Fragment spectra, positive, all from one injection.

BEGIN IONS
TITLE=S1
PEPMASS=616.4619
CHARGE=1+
57.034 55 C3H5O+
57.071 49 C4H9+
59.050 999 C3H7O+
83.086 59 C6H11+
89.060 174 C4H9O2+
104.107 56
117.091 355 C6H13O2+
133.086 60 C6H13O3+
331.163 58
345.156 65
346.159 64
347.174 212
348.176 199
349.173 143
END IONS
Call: [M+NH4]+ of C30H62O11; best candidate, uncertain: PPG (10), CC(O)COC(C)COC(C)COC(C)COC(C)COC(C)COC(C)COC(C)COC(C)COC(C)CO. Class: Organooxygen compounds. Confidence 0.65. Elutes at 34.3 min.
Possible structures for C30H62O11 [M+NH4]+ (probability): PPG (10), CC(O)COC(C)COC(C)COC(C)COC(C)COC(C)COC(C)COC(C)COC(C)COC(C)CO (0.65) | CC(O)COC(C)COC(C)COC(C)COC(C)COCC(C)OCC(C)OCC(C)OCC(C)OCC(C)O (0.03) | not listed (0.32)

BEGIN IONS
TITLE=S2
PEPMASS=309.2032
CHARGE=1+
57.034 56 C3H5O+
59.050 659 C3H7O+
67.065 46
69.070 26
95.086 25
107.049 23
111.042 44 C4H8NaO2+
111.117 40 C8H15+
117.091 102 C6H13O2+
149.060 14
181.086 57
221.151 67 C12H22NaO2+ (loss of C4H8O2)
294.836 72
309.203 999 precursor
END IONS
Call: [M+Na]+ of C16H30O4; best candidate, uncertain: 2,2,4-Trimethyl-1,3-pentadienol diisobutyrate, CC(C)C(=O)OCC(C)(C)C(OC(=O)C(C)C)C(C)C. Confidence 0.52. Elutes at 34.3 min.
Possible structures for C16H30O4 [M+Na]+ (probability): 2,2,4-Trimethyl-1,3-pentadienol diisobutyrate, CC(C)C(=O)OCC(C)(C)C(OC(=O)C(C)C)C(C)C (0.52) | not listed (0.48)

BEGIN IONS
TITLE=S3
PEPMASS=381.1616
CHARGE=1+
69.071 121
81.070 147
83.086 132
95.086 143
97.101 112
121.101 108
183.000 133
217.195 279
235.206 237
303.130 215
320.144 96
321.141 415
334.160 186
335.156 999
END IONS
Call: Losses from the precursor: CH2O2 to 335.156, C2H4O2 to 321.141. Fragments with one fitting formula: 121.101 C9H13+, 97.101 C7H13+, 95.086 C7H11+, 83.086 C6H11+, 81.070 C6H9+, 69.071 C5H9+. Tentative formulas, best first: C13H25N4O9+ (75% of fragment height); C22H22FN2O3+ (76% of fragment height). Elutes at 34.3 min.

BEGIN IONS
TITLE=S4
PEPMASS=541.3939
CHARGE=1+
57.034 73 C3H5O+
59.050 999 C3H7O+
89.060 136 C4H9O2+
90.977 65
95.086 60 C7H11+
101.060 192 C5H9O2+
109.101 85 C8H13+
117.091 178 C6H13O2+
133.086 66 C6H13O3+
227.179 118 C17H23+
379.337 185
443.264 66
495.091 65
513.102 88
END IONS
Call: [M+H]+ of C27H56O10; best candidate, uncertain: PPG (9), CC(O)COC(C)COC(C)COC(C)COC(C)COC(C)COC(C)COC(C)COC(C)CO. Confidence 0.59. Elutes at 34.3 min.
Possible structures for C27H56O10 [M+H]+ (probability): PPG (9), CC(O)COC(C)COC(C)COC(C)COC(C)COC(C)COC(C)COC(C)COC(C)CO (0.59) | not listed (0.41)

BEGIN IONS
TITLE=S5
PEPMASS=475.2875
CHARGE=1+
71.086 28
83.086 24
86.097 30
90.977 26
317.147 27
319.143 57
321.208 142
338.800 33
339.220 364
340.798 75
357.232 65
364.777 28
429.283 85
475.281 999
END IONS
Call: Losses from the precursor: CH2O2 to 429.283. Fragments with one fitting formula: 86.097 C5H12N+, 83.086 C6H11+, 71.086 C5H11+. Elutes at 34.3 min.

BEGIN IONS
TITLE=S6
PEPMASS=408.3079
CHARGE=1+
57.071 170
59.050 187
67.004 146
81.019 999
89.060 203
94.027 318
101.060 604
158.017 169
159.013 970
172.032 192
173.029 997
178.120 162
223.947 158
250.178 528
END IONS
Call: Fragments with one fitting formula: 101.060 C5H9O2+, 89.060 C4H9O2+. Often a marker: 89.060 (polyethylene glycol unit); isomers are possible. Elutes at 34.3 min.

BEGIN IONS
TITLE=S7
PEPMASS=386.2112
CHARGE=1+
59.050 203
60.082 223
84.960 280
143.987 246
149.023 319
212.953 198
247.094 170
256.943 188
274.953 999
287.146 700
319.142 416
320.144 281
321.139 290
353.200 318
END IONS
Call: Not annotated. Elutes at 34.3 min.

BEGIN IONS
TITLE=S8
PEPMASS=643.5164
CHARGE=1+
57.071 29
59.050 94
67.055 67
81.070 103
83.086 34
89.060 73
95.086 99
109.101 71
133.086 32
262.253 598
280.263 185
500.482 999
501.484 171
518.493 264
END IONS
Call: The ion is C36H72N2O5P+. Elutes at 34.3 min.

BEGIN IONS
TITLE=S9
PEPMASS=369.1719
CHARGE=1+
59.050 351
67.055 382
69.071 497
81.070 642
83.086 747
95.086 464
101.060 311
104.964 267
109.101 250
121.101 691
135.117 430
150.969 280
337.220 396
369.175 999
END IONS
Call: Fragments with one fitting formula: 135.117 C10H15+, 121.101 C9H13+, 109.101 C8H13+, 101.060 C5H9O2+, 95.086 C7H11+, 83.086 C6H11+, 81.070 C6H9+, 69.071 C5H9+, 67.055 C5H7+. Elutes at 34.3 min.

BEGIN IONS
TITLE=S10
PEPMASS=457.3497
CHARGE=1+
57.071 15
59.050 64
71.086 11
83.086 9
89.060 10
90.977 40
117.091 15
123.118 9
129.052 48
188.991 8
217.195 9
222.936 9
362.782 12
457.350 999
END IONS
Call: Fragments with one fitting formula: 117.091 C6H13O2+, 89.060 C4H9O2+, 83.086 C6H11+, 71.086 C5H11+, 59.050 C3H7O+, 57.071 C4H9+. Often a marker: 89.060 (polyethylene glycol unit); isomers are possible. Elutes at 34.3 min.

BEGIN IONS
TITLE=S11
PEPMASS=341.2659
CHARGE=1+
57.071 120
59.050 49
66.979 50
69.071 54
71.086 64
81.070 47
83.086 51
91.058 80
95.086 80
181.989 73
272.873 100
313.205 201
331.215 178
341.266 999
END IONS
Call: Fragments with one fitting formula: 95.086 C7H11+, 83.086 C6H11+, 81.070 C6H9+, 71.086 C5H11+, 59.050 C3H7O+. Elutes at 34.3 min.

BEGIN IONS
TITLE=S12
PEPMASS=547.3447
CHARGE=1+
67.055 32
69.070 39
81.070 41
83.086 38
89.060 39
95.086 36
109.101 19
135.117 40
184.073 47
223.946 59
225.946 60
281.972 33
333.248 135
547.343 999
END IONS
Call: Fragments with one fitting formula: 109.101 C8H13+, 95.086 C7H11+, 89.060 C4H9O2+, 83.086 C6H11+, 81.070 C6H9+, 69.070 C5H9+, 67.055 C5H7+. Often a marker: 89.060 (polyethylene glycol unit); isomers are possible. Elutes at 34.4 min.

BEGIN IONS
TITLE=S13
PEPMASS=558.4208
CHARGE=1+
57.034 94 C3H5O+
57.071 26
59.050 999 C3H7O+
86.096 22
89.060 31
115.075 29
117.091 321 C6H13O2+
121.102 27
127.890 24
289.224 31
290.311 23
423.815 26
END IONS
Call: [M+NH4]+ of C27H56O10; best candidate, uncertain: PPG (9), CC(O)COC(C)COC(C)COC(C)COC(C)COC(C)COC(C)COC(C)COC(C)CO. Confidence 0.58. Elutes at 34.4 min.
Possible structures for C27H56O10 [M+NH4]+ (probability): PPG (9), CC(O)COC(C)COC(C)COC(C)COC(C)COC(C)COC(C)COC(C)COC(C)CO (0.58) | not listed (0.42)

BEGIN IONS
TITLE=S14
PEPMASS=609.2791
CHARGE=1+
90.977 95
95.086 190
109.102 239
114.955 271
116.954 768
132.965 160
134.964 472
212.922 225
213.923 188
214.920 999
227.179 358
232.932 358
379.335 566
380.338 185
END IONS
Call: Fragments with one fitting formula: 109.102 C8H13+, 95.086 C7H11+. Elutes at 34.4 min.

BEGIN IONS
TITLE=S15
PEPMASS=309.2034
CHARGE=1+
57.034 54 C3H5O+
59.050 611 C3H7O+
69.070 16
81.070 15
107.049 13
111.042 55 C4H8NaO2+
111.117 31 C8H15+
117.091 95 C6H13O2+
149.060 15
181.086 46
221.151 70 C12H22NaO2+ (loss of C4H8O2)
232.835 15
294.836 74
309.203 999 precursor
END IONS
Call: [M+Na]+ of C16H30O4; best candidate, uncertain: 2,2,4-Trimethyl-1,3-pentadienol diisobutyrate, CC(C)C(=O)OCC(C)(C)C(OC(=O)C(C)C)C(C)C. Confidence 0.52. Elutes at 34.4 min.
Possible structures for C16H30O4 [M+Na]+ (probability): 2,2,4-Trimethyl-1,3-pentadienol diisobutyrate, CC(C)C(=O)OCC(C)(C)C(OC(=O)C(C)C)C(C)C (0.52) | not listed (0.48)

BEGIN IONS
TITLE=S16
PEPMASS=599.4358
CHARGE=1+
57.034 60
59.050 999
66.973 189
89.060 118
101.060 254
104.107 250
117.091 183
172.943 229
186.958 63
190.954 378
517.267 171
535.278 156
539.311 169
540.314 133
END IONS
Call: Tentatively CC(O)COC(C)COC(C)COC(C)COC(C)COCC(C)OCC(C)OCC(C)OCC(C)OCC(C)O or a related isomer (C30H62O11, [M+H]+). Some main peaks are unassigned, so the spectrum may be mixed. Elutes at 34.4 min.

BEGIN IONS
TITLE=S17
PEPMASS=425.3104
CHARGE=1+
57.034 76 C3H5O+
57.071 30
59.050 999 C3H7O+
69.070 28
71.086 27
89.060 38
99.081 29
101.060 172 C5H9O2+
115.076 25
117.091 212 C6H13O2+
175.133 25
266.247 28
365.194 84
END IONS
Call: Likely PPG (7), CC(O)COC(C)COC(C)COC(C)COC(C)COC(C)COC(C)CO (C21H44O8, [M+H]+). Confidence 0.71. Elutes at 34.4 min.
Possible structures for C21H44O8 [M+H]+ (probability): PPG (7), CC(O)COC(C)COC(C)COC(C)COC(C)COC(C)COC(C)CO (0.71) | not listed (0.29)

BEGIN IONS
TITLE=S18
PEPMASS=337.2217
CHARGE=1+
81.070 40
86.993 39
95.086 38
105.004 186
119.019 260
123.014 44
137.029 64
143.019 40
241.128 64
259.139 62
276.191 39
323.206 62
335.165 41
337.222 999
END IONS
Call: Fragments with one fitting formula: 95.086 C7H11+, 81.070 C6H9+. Elutes at 34.4 min.

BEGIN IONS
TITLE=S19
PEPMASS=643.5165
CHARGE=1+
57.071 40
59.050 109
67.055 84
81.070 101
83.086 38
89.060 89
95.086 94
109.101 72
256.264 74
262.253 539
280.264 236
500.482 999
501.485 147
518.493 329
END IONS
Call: The ion is C36H72N2O5P+. Elutes at 34.4 min.

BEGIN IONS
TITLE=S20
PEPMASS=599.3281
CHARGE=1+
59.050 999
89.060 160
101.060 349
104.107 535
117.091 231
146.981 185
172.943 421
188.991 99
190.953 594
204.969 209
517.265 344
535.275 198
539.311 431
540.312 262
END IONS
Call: Fragments with one fitting formula: 117.091 C6H13O2+, 104.107 C5H14NO+, 101.060 C5H9O2+, 89.060 C4H9O2+. Often a marker: 104.107 (choline), 89.060 (polyethylene glycol unit); isomers are possible. Elutes at 34.4 min.

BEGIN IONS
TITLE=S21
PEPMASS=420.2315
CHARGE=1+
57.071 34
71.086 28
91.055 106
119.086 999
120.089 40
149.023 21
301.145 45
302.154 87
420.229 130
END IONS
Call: Tentative formulas, best first: C22H34N3O3S+ (78% of fragment height). Top candidate: [M+H]+ of C22H33N3O3S. If C22H34N3O3S+: fragment formulas: 302.154 C13H24N3O3S+, 119.086 C9H11+, 91.055 C7H7+. Elutes at 34.4 min.

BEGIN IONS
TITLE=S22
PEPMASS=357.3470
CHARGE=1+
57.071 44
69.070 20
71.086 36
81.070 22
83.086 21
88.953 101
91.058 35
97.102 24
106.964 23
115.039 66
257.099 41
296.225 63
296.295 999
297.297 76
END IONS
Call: Ion formula probably C21H45N2O2+. Elutes at 34.5 min.

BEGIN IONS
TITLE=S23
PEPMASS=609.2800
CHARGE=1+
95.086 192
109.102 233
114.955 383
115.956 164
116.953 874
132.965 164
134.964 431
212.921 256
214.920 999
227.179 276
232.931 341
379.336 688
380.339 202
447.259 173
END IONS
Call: Fragments with one fitting formula: 109.102 C8H13+, 95.086 C7H11+. Elutes at 34.5 min.

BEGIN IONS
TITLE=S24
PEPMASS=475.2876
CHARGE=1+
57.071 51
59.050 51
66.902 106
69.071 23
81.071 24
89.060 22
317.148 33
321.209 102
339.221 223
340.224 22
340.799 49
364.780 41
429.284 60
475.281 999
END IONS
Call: Losses from the precursor: CH2O2 to 429.284. Fragments with one fitting formula: 89.060 C4H9O2+, 81.071 C6H9+. Elutes at 34.5 min.

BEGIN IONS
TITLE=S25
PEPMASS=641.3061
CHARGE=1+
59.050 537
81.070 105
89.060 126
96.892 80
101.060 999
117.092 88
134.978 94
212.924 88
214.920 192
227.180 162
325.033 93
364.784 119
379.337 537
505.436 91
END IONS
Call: Fragments with one fitting formula: 117.092 C6H13O2+, 101.060 C5H9O2+, 89.060 C4H9O2+, 81.070 C6H9+, 59.050 C3H7O+. Elutes at 34.5 min.

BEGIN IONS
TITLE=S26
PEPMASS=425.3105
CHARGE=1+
57.034 78 C3H5O+
57.071 29
59.050 999 C3H7O+
71.086 28
89.060 42 C4H9O2+ from *COC(C)CO
99.081 22
101.060 166 C5H9O2+
115.075 25
117.091 219 C6H13O2+
133.085 21
175.133 30
266.247 41
365.193 56
411.260 28
END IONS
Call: Likely PPG (7), CC(O)COC(C)COC(C)COC(C)COC(C)COC(C)COC(C)CO (C21H44O8, [M+H]+). Class: Organooxygen compounds. Confidence 0.72. Elutes at 34.5 min.
Possible structures for C21H44O8 [M+H]+ (probability): PPG (7), CC(O)COC(C)COC(C)COC(C)COC(C)COC(C)COC(C)CO (0.72) | not listed (0.28)

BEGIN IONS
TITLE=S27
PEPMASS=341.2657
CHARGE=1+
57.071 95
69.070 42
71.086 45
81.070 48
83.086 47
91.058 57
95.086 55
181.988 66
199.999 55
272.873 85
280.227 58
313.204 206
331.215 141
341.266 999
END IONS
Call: Fragments with one fitting formula: 95.086 C7H11+, 83.086 C6H11+, 81.070 C6H9+, 71.086 C5H11+, 69.070 C5H9+. Elutes at 34.5 min.

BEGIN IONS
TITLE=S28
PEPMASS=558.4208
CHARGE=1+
57.034 72 C3H5O+
57.071 24
59.050 999 C3H7O+
67.098 146
89.060 38
99.080 28
101.060 24
115.076 43 C6H11O2+
117.091 308 C6H13O2+
175.133 22
362.783 22
368.780 22
379.337 28
428.740 24
END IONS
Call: [M+NH4]+ of C27H56O10; best candidate, uncertain: PPG (9), CC(O)COC(C)COC(C)COC(C)COC(C)COC(C)COC(C)COC(C)COC(C)CO. Class: Organooxygen compounds. Confidence 0.57. Elutes at 34.5 min.
Possible structures for C27H56O10 [M+NH4]+ (probability): PPG (9), CC(O)COC(C)COC(C)COC(C)COC(C)COC(C)COC(C)COC(C)COC(C)CO (0.57) | not listed (0.43)

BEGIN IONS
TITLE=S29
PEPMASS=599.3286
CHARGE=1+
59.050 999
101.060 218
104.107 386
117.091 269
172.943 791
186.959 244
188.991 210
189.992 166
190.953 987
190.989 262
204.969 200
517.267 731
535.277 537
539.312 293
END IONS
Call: Fragments with one fitting formula: 117.091 C6H13O2+, 104.107 C5H14NO+, 101.060 C5H9O2+. Often a marker: 104.107 (choline); isomers are possible. Elutes at 34.5 min.

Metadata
Source: Bathymodiolus brooksi
Acquired on: Q Exactive
Preparation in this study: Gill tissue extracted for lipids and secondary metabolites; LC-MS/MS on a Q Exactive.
Material: gill tissue
Project: Bathymodiolus comp
Keywords: metabolomics
